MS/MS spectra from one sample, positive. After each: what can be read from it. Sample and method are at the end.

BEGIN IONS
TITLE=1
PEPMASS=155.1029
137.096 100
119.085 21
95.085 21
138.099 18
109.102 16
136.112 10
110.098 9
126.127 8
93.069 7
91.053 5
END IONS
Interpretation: No annotation. RT = 115 s

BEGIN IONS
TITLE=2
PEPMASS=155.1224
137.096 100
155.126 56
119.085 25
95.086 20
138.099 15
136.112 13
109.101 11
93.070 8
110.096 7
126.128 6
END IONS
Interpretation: Unknown. RT = 114 s

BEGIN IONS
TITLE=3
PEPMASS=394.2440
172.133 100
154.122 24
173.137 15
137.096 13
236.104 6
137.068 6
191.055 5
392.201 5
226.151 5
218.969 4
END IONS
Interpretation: Fragments with one fitting formula: 172.133 C9H18NO2+, 137.096 C9H13O+. Ranked ion formulas (unconfirmed): C18H36NO8+ 0.26. RT = 120 s

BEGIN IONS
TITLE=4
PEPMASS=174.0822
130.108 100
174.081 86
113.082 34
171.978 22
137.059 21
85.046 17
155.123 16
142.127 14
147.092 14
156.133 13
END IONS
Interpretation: Fragments with one fitting formula: 113.082 C4H9N4+. RT = 36 s

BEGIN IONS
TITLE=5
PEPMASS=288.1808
288.180 100 C14H26NO5+ precursor
270.170 41 C14H24NO4+ (loss of H2O)
154.123 17 C9H16NO+
208.133 17 C12H18NO2+ (loss of C2H8O3)
271.174 11
244.152 8
226.147 6
172.134 5
87.103 5
229.050 5
END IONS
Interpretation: Tentative composition C14H26NO5+. RT = 121 s

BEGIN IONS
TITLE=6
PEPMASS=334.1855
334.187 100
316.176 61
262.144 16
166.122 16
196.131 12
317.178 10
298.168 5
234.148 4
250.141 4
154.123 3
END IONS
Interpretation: C15H28NO7+; most likely C15H27NO7 as [M+H]+. No structure assigned. RT = 115 s

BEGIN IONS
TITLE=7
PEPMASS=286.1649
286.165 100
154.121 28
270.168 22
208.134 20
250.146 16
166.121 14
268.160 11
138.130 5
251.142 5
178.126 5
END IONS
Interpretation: Ion formula C14H24NO5+; adduct and structure open. Another ion of the same compound would help confirm this. RT = 127 s

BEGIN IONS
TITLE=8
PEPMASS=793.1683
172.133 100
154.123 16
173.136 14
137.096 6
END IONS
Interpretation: Fragments with one fitting formula: 172.133 C9H18NO2+, 154.123 C9H16NO+, 137.096 C9H13O+. RT = 107 s

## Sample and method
Sample origin: Homo sapiens
Mass spectrometer: maXis impact HD
Sample metadata: method: reverse-phase C18 LC-MS, maXis Impact HD qTOF; extract: 90% ethanol-water; material: stool (fecal swab)
Study: American Gut Phase 1 - Metabolomics
MassIVE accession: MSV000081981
